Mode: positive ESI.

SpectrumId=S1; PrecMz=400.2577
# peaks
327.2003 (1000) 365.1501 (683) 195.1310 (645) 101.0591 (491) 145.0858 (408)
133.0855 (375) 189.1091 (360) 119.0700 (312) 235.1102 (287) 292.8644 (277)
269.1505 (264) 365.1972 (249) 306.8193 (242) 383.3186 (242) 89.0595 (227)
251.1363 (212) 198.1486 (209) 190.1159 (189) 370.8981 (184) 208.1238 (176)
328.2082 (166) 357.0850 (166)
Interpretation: Best ion formula, uncertain: C17H38NO9+. This ion alone may not settle the call. Much of the strong signal is not assigned to this ion. tR 139 s.

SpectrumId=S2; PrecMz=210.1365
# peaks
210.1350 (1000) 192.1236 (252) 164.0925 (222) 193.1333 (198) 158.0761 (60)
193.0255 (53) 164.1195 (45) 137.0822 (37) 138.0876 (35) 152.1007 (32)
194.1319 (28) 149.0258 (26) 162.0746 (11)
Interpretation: Fragments: 192.1236 C9H14N5+, 164.0925 C7H10N5+. Tentatively minoxidil, N=c1nc(N2CCCCC2)cc(N)n1O or a related isomer (C9H15N5O, [M+H]+). Estimated probability 0.57. tR 145 s.
Chance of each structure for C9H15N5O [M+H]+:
- minoxidil, N=c1nc(N2CCCCC2)cc(N)n1O (48%)
- other (52%)

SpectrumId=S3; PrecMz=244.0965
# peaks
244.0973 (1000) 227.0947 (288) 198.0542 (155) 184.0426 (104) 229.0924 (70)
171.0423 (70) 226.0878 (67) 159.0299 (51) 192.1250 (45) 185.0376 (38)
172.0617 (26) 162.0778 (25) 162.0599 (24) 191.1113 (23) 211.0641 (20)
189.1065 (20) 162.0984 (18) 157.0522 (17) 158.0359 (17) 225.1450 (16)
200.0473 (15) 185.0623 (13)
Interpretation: Mass differences fit H2O to 226.0878, C2H6O to 198.0542. tR 180 s.

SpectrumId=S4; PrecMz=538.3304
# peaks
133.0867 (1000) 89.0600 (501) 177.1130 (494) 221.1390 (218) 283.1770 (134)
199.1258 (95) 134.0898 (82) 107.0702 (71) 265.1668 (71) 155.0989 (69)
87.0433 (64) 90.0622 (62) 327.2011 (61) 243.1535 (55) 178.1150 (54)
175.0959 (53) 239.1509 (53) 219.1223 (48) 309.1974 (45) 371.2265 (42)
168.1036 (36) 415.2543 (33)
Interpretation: Small ions: 89.0600 C4H9O2+, 87.0433 C4H7O2+. tR 212 s.

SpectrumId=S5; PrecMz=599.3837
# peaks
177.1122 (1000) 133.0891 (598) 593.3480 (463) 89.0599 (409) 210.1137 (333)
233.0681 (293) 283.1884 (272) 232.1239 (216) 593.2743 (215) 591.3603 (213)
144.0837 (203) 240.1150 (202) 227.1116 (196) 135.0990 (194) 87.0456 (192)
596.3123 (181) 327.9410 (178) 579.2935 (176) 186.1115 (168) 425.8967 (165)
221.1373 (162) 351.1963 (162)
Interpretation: Small ions: 89.0599 C4H9O2+, 87.0456 C4H7O2+. tR 217 s.

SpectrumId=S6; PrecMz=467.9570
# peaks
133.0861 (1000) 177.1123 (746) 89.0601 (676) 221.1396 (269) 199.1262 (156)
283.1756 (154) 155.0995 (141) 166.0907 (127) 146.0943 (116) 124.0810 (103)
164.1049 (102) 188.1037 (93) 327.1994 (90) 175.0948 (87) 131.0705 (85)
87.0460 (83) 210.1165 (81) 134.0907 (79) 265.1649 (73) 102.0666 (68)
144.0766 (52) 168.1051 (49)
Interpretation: Small ions: 89.0601 C4H9O2+, 87.0460 C4H7O2+. tR 225 s.

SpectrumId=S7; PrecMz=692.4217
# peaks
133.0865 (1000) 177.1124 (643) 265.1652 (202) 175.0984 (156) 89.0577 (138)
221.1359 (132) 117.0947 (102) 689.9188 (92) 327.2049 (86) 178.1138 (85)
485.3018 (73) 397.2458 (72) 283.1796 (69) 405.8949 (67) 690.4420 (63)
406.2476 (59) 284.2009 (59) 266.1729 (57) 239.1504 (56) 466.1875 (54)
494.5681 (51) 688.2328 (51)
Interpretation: Main product ions: 265.1652 C12H25O6+, 177.1124 C8H17O4+, 133.0865 C6H13O3+. Best ion formula, uncertain: C34H62NO13+. Estimated probability 0.68. tR 225 s.

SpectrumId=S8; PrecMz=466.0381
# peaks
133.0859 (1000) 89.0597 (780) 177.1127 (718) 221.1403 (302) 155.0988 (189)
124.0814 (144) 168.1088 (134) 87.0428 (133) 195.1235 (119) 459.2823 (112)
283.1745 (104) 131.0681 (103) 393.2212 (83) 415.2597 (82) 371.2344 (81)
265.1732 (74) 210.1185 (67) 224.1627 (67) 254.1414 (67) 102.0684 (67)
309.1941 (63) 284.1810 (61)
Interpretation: Small ions: 89.0597 C4H9O2+, 87.0428 C4H7O2+. tR 238 s.

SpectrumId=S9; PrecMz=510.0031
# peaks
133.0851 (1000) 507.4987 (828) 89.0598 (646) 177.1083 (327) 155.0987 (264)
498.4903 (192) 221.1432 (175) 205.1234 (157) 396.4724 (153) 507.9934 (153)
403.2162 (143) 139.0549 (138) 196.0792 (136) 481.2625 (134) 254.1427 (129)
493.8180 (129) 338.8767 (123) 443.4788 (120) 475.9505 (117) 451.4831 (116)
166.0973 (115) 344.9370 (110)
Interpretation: Small ions: 89.0598 C4H9O2+. tR 254 s.

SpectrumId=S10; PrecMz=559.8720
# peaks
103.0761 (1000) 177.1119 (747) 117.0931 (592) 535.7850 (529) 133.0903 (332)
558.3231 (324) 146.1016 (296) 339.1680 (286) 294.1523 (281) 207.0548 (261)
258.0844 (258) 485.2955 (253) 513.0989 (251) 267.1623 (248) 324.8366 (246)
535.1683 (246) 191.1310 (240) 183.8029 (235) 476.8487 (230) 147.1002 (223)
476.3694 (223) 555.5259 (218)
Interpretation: Unassigned. tR 262 s.

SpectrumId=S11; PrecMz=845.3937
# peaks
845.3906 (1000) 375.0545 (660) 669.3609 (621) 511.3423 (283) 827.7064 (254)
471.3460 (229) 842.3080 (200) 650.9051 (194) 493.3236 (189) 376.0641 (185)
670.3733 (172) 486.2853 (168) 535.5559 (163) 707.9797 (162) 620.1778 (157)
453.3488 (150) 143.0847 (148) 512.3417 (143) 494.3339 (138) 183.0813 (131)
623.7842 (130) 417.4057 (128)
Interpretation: Mass differences fit C6H8O6 to 669.3609. Fragments: 493.3236 C30H46NaO4+, 183.0813 C13H11O+. Best ion formula, uncertain: C42H62NaO16+. Estimated probability 0.72. tR 266 s.

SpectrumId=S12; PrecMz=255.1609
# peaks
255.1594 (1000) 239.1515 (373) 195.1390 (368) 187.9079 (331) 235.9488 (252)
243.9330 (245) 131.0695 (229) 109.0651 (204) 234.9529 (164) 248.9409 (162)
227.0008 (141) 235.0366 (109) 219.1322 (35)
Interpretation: Mass differences fit C2H4O2 to 195.1390. Composition C14H23O4+; not identified further. This scan alone may not settle the call. tR 270 s.

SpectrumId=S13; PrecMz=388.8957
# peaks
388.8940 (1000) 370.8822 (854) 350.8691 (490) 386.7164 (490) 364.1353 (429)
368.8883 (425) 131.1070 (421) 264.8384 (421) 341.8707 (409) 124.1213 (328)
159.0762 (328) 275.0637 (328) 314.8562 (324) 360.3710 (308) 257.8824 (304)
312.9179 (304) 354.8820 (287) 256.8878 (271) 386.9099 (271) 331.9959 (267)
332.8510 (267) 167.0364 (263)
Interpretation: Mass differences fit H2O to 370.8822, HF to 368.8883. tR 277 s.

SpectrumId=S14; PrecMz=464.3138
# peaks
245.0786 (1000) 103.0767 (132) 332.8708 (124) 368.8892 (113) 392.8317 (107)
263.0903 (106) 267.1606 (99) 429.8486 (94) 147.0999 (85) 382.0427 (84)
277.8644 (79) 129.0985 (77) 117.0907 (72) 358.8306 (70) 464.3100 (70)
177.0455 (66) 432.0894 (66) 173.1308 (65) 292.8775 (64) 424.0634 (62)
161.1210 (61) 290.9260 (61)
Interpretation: Formula candidates: C23H47NO6P+ 0.16. tR 279 s.

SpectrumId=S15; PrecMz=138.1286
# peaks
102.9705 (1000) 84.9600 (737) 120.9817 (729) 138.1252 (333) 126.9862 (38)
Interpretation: Best ion formula, uncertain: C9H16N+. Much of the strong signal is not assigned to this ion. tR 282 s.

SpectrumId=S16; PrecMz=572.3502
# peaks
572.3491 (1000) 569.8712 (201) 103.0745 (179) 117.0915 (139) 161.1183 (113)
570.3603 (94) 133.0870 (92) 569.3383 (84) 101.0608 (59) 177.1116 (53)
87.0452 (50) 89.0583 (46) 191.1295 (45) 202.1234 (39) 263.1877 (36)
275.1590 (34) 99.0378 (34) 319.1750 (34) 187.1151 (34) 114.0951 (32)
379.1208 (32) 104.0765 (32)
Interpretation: Small ions: 89.0583 C4H9O2+, 87.0452 C4H7O2+. tR 292 s.

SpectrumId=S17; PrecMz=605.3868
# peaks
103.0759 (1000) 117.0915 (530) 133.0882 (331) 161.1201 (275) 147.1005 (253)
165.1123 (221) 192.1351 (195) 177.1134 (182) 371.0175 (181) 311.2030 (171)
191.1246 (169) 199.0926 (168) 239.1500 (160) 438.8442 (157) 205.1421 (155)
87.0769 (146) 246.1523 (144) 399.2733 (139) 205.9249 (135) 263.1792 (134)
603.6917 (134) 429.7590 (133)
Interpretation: Unassigned. tR 293 s.

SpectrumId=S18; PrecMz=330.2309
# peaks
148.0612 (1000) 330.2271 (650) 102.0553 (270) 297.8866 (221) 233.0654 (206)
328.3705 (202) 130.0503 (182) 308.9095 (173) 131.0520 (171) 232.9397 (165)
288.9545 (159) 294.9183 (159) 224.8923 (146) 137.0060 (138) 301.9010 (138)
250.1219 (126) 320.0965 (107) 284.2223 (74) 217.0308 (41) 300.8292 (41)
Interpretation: Best ion formula, uncertain: C17H32NO5+. This scan alone may not settle the call. tR 314 s.

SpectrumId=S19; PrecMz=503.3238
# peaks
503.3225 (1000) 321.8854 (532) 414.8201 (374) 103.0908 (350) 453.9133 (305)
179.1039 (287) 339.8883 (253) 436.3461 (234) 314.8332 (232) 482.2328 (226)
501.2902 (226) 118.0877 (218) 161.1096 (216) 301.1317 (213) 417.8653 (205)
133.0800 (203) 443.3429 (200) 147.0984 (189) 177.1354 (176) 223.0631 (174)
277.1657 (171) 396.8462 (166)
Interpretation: Best ion formula, uncertain: C24H48NaO9+. This ion alone may not settle the call. Much of the strong signal is not assigned to this ion. tR 339 s.

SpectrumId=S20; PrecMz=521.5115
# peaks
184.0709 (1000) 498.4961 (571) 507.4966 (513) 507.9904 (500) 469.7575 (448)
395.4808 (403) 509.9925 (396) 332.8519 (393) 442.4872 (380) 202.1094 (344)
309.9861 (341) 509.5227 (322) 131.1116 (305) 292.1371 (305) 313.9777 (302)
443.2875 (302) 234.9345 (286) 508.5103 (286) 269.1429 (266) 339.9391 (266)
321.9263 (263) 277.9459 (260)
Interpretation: No confident match or formula. tR 341 s.

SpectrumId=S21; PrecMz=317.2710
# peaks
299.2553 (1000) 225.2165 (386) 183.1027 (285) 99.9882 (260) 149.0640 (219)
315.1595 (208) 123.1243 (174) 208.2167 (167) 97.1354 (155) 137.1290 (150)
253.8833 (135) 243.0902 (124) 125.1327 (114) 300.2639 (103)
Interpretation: Composition C18H37O4+; not identified further. This scan alone may not settle the call. Much of the strong signal is not assigned to this ion. tR 401 s.

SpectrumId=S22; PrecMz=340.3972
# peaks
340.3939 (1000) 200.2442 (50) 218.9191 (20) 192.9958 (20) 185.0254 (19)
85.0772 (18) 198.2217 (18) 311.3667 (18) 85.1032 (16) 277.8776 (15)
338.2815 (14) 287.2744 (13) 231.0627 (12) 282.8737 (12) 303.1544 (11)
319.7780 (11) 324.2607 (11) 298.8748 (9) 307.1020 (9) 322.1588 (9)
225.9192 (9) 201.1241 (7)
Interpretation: Best ion formula, uncertain: C23H50N+. This scan alone may not settle the call. tR 405 s.

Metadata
Organism: Homo sapiens
Instrument: maXis
Material: facial skin swab
Extract: ethanol-water 1:1
Method: C18 reverse phase, ESI positive, maXis
Clinical group: healthy
Data set: Shiseido skin samples
Repository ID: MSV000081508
